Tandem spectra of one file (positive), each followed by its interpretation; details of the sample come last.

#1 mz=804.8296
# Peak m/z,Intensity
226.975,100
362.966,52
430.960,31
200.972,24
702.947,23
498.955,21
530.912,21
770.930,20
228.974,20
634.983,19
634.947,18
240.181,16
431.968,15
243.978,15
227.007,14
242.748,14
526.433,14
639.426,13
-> Likely salt cluster ion: C11H9O19F6Na9K+. This scan alone may not settle the call. tR 13.1 min.

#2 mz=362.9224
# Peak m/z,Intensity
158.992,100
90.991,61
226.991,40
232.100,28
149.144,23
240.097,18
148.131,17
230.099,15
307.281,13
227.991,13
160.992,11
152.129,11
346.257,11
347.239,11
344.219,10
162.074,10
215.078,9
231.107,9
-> Reads as inorganic or metal-containing ion. This scan alone may not settle the call. tR 13.1 min.

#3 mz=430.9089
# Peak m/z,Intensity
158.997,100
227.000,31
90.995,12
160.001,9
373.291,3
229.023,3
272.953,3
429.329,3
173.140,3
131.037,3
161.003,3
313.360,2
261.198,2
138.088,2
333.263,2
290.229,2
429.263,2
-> Reads as inorganic or metal-containing ion. This scan alone may not settle the call. tR 13.1 min.

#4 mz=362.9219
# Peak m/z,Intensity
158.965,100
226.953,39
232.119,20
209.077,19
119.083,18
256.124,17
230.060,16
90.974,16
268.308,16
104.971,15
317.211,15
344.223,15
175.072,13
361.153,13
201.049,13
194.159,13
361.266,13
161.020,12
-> Reads as inorganic or metal-containing ion. This scan alone may not settle the call. tR 12.5 min.

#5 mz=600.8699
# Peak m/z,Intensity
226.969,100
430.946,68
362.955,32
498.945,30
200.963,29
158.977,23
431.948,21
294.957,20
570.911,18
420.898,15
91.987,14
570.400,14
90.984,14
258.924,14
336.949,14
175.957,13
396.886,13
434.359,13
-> Reads as inorganic or metal-containing ion. This scan alone may not settle the call. tR 13.0 min.

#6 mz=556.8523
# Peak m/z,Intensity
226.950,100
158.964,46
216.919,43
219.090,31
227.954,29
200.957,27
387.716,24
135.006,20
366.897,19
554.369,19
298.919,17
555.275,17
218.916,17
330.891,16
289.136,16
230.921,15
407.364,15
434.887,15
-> Reads as inorganic or metal-containing ion. This scan alone may not settle the call. tR 13.0 min.

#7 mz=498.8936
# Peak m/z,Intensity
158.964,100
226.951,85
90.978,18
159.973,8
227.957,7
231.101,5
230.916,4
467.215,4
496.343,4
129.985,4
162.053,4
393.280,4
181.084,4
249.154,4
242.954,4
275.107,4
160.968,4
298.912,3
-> Reads as inorganic or metal-containing ion. tR 12.8 min.

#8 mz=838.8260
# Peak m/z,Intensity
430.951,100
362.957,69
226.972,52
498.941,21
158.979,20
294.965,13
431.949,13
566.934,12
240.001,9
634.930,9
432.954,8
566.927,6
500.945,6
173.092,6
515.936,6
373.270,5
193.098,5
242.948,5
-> Likely salt cluster ion: C9H8O17F12P2Na7+. This scan alone may not settle the call. tR 12.8 min.

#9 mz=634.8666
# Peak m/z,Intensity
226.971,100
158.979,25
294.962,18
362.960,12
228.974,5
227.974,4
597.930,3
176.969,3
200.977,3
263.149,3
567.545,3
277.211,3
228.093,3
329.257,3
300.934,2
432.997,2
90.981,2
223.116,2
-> Reads as inorganic or metal-containing ion. This scan alone may not settle the call. tR 12.8 min.

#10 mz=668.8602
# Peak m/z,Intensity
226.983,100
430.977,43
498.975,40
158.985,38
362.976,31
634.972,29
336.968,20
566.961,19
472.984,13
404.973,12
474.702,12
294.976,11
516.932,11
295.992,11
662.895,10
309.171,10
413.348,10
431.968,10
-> Reads as inorganic or metal-containing ion. This scan alone may not settle the call. tR 13.1 min.

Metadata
Source: Acropora yongei
Acquired on: maXis
Sample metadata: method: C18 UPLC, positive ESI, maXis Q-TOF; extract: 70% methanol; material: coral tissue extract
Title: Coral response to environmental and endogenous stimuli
